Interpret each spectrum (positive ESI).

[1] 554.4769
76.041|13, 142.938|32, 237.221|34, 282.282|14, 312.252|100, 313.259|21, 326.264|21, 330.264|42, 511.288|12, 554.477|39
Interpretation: Tentative composition C33H64NO5+. A better scan would help confirm this. Confidence 0.81. Retention 812 s.
Annotated peaks: 237.221: C16H29O+; 312.252: C18H34NO3+; 330.264: C18H36NO4+; 554.477: precursor
Possible structures for C33H63NO5 [M+H]+ (probability): Topostin B-553, CCCCCCCCCCCCCC(CC(=O)NCC(=O)O)OC(=O)CCCCCCCCCCCC(C)C, p=0.22; 2-(9-decanoyloxyhenicosanoylamino)acetic acid, CCCCCCCCCCCCC(CCCCCCCC(=O)NCC(=O)O)OC(=O)CCCCCCCCC, p=0.04; 2-(9-undecanoyloxyicosanoylamino)acetic acid, CCCCCCCCCCCC(CCCCCCCC(=O)NCC(=O)O)OC(=O)CCCCCCCCCC, p=0.03; 2-(9-tetradecanoyloxyheptadecanoylamino)acetic acid, CCCCCCCCCCCCCC(=O)OC(CCCCCCCC)CCCCCCCC(=O)NCC(=O)O, p=0.03; CC(C)CCCCCCCCCCCC(=O)OC(CCCCCCCCCCC(C)C)CC(=O)NCC(=O)O, p=0.03; none of these, p=0.65

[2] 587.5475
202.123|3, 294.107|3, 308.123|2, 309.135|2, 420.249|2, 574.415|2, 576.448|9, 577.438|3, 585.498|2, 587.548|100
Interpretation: Composition C36H72N2NaO2+; not identified further. Another ion of the same compound would help confirm this. Retention 812 s.

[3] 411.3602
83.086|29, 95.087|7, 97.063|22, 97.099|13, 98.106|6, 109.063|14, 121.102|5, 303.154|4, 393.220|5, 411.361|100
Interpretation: Tentative composition C29H47O+. Retention 811 s.

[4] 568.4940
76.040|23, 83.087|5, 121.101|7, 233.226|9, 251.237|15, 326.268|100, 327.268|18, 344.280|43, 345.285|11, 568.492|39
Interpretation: [M+H]+ of C34H65NO5; a weak lead is CC(C)CCCCCCCCCCCC(=O)OC(CCCCCCCCCCCC(C)C)CC(=O)NCC(=O)O or something close to it. Likely class: Carboxylic acids and derivatives. Confidence 0.56. Retention 825 s.
Annotated peaks: 121.101: C9H13+; 233.226: C17H29+; 251.237: C17H31O+; 326.268: C19H36NO3+; 344.280: C19H38NO4+; 568.492: precursor
Possible structures for C34H65NO5 [M+H]+ (probability): CC(C)CCCCCCCCCCCC(=O)OC(CCCCCCCCCCCC(C)C)CC(=O)NCC(=O)O, p=0.56; CCCCCCCCCCCCCCC(CC(=O)NCC(=O)O)OC(=O)CCCCCCCCCCCC(C)C, p=0.05; none of these, p=0.39

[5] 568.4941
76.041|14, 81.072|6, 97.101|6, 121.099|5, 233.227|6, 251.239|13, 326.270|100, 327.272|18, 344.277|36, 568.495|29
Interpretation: Ion C34H66NO5+, likely [M+H]+ of C34H65NO5; structure open. A better scan would help confirm this. Confidence 0.77. Retention 824 s.
Annotated peaks: 97.101: C7H13+; 233.227: C17H29+; 326.270: C19H36NO3+; 568.495: precursor
Possible structures for C34H65NO5 [M+H]+ (probability): 2-(7-nonadecanoyloxytridecanoylamino)acetic acid, CCCCCCCCCCCCCCCCCCC(=O)OC(CCCCCC)CCCCCC(=O)NCC(=O)O, p=0.12; CC(C)CCCCCCCCCCCC(=O)OC(CCCCCCCCCCCC(C)C)CC(=O)NCC(=O)O, p=0.10; NAGly 15:0/17:0, CCCCCCCCCCCCCCC(=O)OC(CCCCCCCC)CCCCCCCC(=O)NCC(=O)O, p=0.07; 2-(8-hexadecanoyloxyhexadecanoylamino)acetic acid, CCCCCCCCCCCCCCCC(=O)OC(CCCCCCCC)CCCCCCC(=O)NCC(=O)O, p=0.06; 2-(9-dodecanoyloxyicosanoylamino)acetic acid, CCCCCCCCCCCC(=O)OC(CCCCCCCCCCC)CCCCCCCC(=O)NCC(=O)O, p=0.06; none of these, p=0.59

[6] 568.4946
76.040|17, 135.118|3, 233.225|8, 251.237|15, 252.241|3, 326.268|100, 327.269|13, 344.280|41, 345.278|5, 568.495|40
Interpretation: [M+H]+ of C34H65NO5; a weak lead is CC(C)CCCCCCCCCCCC(=O)OC(CCCCCCCCCCCC(C)C)CC(=O)NCC(=O)O or something close to it. Likely class: Carboxylic acids and derivatives. Confidence 0.56. Retention 826 s.
Annotated peaks: 76.040: C2H6NO2+; 233.225: C17H29+; 251.237: C17H31O+; 326.268: C19H36NO3+; 344.280: C19H38NO4+; 568.495: precursor
Possible structures for C34H65NO5 [M+H]+ (probability): CC(C)CCCCCCCCCCCC(=O)OC(CCCCCCCCCCCC(C)C)CC(=O)NCC(=O)O, p=0.56; CCCCCCCCCCCCCCC(CC(=O)NCC(=O)O)OC(=O)CCCCCCCCCCCC(C)C, p=0.05; none of these, p=0.39

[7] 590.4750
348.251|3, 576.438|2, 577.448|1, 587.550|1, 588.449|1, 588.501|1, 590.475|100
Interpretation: Composition C34H65NNaO5+; not identified further. Another ion of the same compound would help confirm this. Retention 826 s.

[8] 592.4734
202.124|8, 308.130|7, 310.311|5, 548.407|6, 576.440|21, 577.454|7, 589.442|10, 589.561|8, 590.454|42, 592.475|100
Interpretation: Candidate ion formulas, none certain: C39H62NO3+, score 0.11. Retention 816 s.

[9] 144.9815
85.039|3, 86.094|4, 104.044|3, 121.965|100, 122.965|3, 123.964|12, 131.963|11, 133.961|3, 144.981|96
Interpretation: Likely inorganic or metal-containing ion. Confidence 0.80. Retention 819 s.

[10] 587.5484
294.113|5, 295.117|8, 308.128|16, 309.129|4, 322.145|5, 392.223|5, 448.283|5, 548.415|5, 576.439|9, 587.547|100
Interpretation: Composition C36H72N2NaO2+; not identified further. Another ion of the same compound would help confirm this. Retention 811 s.

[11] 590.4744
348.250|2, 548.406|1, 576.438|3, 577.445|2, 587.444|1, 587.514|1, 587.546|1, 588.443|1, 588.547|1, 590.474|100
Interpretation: Composition C34H65NNaO5+; not identified further. Another ion of the same compound would help confirm this. Retention 827 s.

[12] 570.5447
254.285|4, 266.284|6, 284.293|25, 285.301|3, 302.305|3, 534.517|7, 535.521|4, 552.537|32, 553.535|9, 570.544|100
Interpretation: A weak lead: Cer 35:0;O3, C35H71NO4, [M+H]+. Confidence 0.50. Retention 813 s.
Annotated peaks: 254.285: C17H36N+; 266.284: C18H36N+; 284.293: C18H38NO+; 302.305: C18H40NO2+; 552.537: C35H70NO3+ loss of H2O; 570.544: precursor

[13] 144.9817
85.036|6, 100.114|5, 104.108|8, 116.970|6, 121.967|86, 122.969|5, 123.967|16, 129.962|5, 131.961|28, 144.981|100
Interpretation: Likely inorganic or metal-containing ion. Confidence 0.80. Retention 816 s.

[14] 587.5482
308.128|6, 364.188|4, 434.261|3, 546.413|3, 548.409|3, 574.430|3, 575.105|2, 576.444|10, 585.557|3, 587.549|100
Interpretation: Tentative composition C36H72N2NaO2+. Another ion of the same compound would help confirm this. Retention 814 s.

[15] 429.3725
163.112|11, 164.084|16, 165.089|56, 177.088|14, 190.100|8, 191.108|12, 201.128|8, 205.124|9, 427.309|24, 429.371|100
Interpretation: Composition C29H49O2+; not identified further. A better scan would help confirm this. Retention 814 s.

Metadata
Organism or sample type: Mus musculus
Instrument: maXis
Study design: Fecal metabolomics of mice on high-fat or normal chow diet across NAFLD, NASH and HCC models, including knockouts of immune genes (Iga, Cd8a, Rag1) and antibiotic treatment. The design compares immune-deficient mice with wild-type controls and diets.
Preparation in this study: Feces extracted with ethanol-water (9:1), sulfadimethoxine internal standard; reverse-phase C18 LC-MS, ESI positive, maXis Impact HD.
Genotype: wild type
Time: 6 months
Method: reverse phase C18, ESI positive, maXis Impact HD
Antibiotics: none
Extract: ethanol-water (9:1)
Material: feces
Strain: C57Bl/6
Treatment: normal chow diet
Dataset: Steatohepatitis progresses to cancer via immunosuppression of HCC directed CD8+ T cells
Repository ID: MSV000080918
